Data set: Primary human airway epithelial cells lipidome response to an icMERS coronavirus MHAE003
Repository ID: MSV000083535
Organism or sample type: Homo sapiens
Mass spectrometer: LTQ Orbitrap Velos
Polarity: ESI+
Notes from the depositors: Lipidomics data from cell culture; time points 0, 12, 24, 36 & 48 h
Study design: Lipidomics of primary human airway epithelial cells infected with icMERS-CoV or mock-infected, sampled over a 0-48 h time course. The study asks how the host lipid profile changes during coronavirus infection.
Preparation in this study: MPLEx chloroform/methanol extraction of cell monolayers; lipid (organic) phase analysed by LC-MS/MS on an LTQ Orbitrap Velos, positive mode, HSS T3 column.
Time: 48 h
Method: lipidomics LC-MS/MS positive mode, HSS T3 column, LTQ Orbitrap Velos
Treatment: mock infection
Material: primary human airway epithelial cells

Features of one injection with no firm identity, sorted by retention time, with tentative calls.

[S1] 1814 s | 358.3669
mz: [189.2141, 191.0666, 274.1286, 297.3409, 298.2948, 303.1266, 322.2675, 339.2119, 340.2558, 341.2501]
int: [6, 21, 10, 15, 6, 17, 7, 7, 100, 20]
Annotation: Ion formula probably C22H48NO2+.

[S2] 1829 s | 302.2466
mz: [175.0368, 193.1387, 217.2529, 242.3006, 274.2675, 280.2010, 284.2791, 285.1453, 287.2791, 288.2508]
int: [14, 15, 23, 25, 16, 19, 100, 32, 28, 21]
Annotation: Ion formula probably C20H32NO+. Much of the strong signal is not assigned to this ion.

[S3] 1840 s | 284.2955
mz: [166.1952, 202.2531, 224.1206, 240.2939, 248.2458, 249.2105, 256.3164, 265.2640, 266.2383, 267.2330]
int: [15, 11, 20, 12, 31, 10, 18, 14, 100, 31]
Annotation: Ion formula probably C18H38NO+. This scan alone may not settle the call. Much of the strong signal is not assigned to this ion.

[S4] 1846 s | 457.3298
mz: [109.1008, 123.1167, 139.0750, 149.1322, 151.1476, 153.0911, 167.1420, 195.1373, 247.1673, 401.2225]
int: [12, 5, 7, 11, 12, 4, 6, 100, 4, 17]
ann: ["C8H13+", "C9H15+", "C8H11O2+", "C11H17+", "C11H19+", "C9H13O2+", "C11H19O+", "C12H19O2+", "C16H23O2+", null]
Annotation: Ion formula probably C29H45O4+. This spectrum alone may not be enough to confirm it. (p = 0.62)

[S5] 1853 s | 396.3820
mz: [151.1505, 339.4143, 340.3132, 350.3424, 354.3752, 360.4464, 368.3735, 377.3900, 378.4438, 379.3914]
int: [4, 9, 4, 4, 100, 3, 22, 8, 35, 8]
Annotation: Composition C25H50NO2+; not identified further. This scan alone may not settle the call.

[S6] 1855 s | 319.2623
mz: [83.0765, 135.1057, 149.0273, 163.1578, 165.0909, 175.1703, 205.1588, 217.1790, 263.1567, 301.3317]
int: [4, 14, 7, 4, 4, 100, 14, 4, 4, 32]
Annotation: Ion formula probably C21H35O2+.

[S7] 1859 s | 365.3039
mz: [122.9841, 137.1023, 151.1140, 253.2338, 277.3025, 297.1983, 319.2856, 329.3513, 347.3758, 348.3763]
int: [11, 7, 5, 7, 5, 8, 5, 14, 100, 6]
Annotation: Ion formula probably C23H41O3+. This scan alone may not settle the call. Much of the strong signal is not assigned to this ion.

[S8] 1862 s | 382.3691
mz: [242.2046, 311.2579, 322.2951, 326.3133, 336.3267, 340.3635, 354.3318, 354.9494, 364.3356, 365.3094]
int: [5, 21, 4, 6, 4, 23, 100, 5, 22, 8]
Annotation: Composition C24H48NO2+; not identified further. This scan alone may not settle the call. Much of the strong signal is not assigned to this ion.

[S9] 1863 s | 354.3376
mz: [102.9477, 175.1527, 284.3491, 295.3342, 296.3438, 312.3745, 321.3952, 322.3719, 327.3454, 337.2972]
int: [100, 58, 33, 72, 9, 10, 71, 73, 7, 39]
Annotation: Composition C22H44NO2+; not identified further. This scan alone may not settle the call. Much of the strong signal is not assigned to this ion.

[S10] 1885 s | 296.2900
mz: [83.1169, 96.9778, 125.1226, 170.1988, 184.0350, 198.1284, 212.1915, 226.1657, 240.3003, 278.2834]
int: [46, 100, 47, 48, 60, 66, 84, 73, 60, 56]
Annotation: No formula scored well. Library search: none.

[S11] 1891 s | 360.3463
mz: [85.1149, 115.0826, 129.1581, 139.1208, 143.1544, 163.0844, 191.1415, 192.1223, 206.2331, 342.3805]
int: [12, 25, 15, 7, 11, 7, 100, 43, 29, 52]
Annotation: Ion formula probably C21H46NO3+. This scan alone may not settle the call.

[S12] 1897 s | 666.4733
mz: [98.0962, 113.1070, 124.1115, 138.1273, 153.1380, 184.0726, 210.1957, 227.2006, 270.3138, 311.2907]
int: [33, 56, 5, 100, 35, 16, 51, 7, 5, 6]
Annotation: By mass alone: 153.1380 C9H17N2+, 138.1273 C9H16N+, 124.1115 C8H14N+, 113.1070 C6H13N2+, 98.0962 C6H12N+. No formula scored well. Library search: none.

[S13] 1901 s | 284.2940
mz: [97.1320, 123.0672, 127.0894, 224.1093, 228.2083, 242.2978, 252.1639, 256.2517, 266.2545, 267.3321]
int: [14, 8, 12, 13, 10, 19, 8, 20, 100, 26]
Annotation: Ion formula probably C18H38NO+. Much of the strong signal is not assigned to this ion.

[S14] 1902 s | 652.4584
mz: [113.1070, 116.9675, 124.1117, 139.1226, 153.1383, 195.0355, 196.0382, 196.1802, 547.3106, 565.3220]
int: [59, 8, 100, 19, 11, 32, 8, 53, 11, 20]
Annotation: By mass alone: 153.1383 C9H17N2+, 139.1226 C8H15N2+, 124.1117 C8H14N+, 113.1070 C6H13N2+. No formula scored well. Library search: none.

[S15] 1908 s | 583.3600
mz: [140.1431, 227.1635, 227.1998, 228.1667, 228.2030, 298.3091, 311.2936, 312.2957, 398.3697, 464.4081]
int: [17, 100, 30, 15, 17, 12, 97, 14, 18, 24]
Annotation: By mass alone: 140.1431 C9H18N+. No formula scored well. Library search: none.

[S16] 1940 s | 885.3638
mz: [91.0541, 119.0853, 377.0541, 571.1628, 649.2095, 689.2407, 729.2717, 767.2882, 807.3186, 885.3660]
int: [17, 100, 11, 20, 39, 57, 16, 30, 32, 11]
ann: ["C7H7+", "C9H11+", null, null, null, null, "C41H47O8P2+", null, "C47H53O8P2+ (C6H6 lost)", "C53H59O8P2+ (precursor)"]
Annotation: Tentatively CC(C)(c1ccccc1)c1ccc(OP2(=O)OCC3(CO2)COP(=O)(Oc2ccc(C(C)(C)c4ccccc4)cc2C(C)(C)c2ccccc2)OC3)c(C(C)(C)c2ccccc2)c1 (C53H58O8P2, [M+H]+). (p = 0.56).
Possible structures for C53H58O8P2 [M+H]+ (probability): CC(C)(c1ccccc1)c1ccc(OP2(=O)OCC3(CO2)COP(=O)(Oc2ccc(C(C)(C)c4ccccc4)cc2C(C)(C)c2ccccc2)OC3)c(C(C)(C)c2ccccc2)c1: 0.56 | other: 0.44

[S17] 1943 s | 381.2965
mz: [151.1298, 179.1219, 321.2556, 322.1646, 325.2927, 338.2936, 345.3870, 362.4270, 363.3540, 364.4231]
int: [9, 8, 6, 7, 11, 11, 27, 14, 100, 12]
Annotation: Ion formula probably C21H42NaO4+. This scan alone may not settle the call. Much of the strong signal is not assigned to this ion.

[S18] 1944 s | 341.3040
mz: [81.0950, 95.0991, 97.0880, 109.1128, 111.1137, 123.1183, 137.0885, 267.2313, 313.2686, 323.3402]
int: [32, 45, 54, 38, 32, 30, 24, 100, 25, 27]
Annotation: Ion formula probably C21H41O3+. Much of the strong signal is not assigned to this ion.

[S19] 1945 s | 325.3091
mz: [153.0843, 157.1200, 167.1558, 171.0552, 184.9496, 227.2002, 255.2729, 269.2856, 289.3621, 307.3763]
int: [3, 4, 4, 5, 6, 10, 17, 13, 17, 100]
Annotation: Composition C21H41O2+; not identified further. This scan alone may not settle the call. Much of the strong signal is not assigned to this ion.

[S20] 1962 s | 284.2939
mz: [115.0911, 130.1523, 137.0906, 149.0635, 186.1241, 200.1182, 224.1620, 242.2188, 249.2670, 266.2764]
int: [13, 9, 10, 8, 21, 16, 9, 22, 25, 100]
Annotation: Ion formula probably C18H38NO+. Much of the strong signal is not assigned to this ion.

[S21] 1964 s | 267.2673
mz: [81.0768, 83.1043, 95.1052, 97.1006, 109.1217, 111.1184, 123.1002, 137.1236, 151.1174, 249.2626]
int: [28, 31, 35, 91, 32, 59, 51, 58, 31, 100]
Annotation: C18H35O+; most likely C18H34O as [M+H]+. No structure assigned. Much of the strong signal is not assigned to this ion.

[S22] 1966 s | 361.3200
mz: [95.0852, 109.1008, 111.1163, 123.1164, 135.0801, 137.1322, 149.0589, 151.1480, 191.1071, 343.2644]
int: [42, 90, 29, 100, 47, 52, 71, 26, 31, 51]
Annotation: By mass alone: 151.1480 C11H19+, 137.1322 C10H17+, 123.1164 C9H15+, 111.1163 C8H15+, 109.1008 C8H13+, 95.0852 C7H11+. No formula scored well. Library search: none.

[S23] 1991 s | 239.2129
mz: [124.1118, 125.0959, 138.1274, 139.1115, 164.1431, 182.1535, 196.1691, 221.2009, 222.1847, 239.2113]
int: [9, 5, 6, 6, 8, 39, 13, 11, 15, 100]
ann: ["C8H14N+", "C8H13O+", "C9H16N+", "C9H15O+", "C11H18N+ (C3H9NO lost)", "C11H20NO+ (C3H7N lost)", "C12H22NO+ (C2H5N lost)", "C14H25N2+ (H2O lost)", "C14H24NO+ (NH3 lost)", "C14H27N2O+ (precursor)"]
Annotation: C14H27N2O+; most likely C14H26N2O as [M+H]+. No structure assigned. (p = 0.72)

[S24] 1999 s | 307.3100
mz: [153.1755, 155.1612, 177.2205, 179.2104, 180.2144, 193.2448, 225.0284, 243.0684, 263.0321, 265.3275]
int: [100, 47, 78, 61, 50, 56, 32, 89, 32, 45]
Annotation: Ion formula probably C20H39N2+. This scan alone may not settle the call. Much of the strong signal is not assigned to this ion.

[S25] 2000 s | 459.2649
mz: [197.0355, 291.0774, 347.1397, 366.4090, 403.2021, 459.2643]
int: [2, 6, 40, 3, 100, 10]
ann: [null, "C15H16O4P+", "C19H24O4P+", null, "C23H32O4P+ (C4H8 lost)", "C27H40O4P+ (precursor)"]
Annotation: Ion formula probably C27H40O4P+. (p = 0.54)

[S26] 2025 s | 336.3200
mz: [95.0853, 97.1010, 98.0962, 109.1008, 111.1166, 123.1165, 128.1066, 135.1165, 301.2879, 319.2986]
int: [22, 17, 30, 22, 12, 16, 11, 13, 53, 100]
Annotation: By mass alone: 135.1165 C10H15+, 123.1165 C9H15+, 111.1166 C8H15+, 109.1008 C8H13+, 98.0962 C6H12N+, 97.1010 C7H13+, 95.0853 C7H11+. No formula scored well. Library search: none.

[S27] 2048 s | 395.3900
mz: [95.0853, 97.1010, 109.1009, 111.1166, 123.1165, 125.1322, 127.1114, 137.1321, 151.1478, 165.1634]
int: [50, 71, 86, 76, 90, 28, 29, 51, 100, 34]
ann: ["C7H11+", "C7H13+", "C8H13+", "C8H15+", "C9H15+", "C9H17+", "C8H15O+", "C10H17+", "C11H19+", "C12H21+"]
Annotation: C26H51O2+; most likely C26H50O2 as [M+H]+. No structure assigned. (p = 0.81)

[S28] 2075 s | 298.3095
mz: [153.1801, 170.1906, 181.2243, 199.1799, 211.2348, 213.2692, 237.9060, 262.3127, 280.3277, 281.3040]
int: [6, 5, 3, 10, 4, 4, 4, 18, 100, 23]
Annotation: Composition C19H40NO+; not identified further.

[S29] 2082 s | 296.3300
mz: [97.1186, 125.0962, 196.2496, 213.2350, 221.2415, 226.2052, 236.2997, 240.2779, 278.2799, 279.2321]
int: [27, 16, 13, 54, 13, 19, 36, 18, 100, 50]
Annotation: Ion formula probably C20H42N+. Much of the strong signal is not assigned to this ion.

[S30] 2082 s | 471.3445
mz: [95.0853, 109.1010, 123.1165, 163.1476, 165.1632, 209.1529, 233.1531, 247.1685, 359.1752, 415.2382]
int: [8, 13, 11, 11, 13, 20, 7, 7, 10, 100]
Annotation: Ion formula probably C30H47O4+.
